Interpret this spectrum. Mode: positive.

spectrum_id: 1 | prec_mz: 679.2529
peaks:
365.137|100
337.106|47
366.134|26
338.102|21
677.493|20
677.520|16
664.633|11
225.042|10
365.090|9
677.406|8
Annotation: Ion formula probably C36H35N6O8+. A better scan would help confirm this. Confidence 0.74. Eluted at 553 s.
Peak assignments: 225.042 C13H7NO3+•

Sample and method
Organism or sample type: Homo sapiens
Instrument: maXis
This injection: treatment: antibiotic use within <1 month; clinical group: vaginal birth; extract: 90% EtOH; material: stool
Dataset: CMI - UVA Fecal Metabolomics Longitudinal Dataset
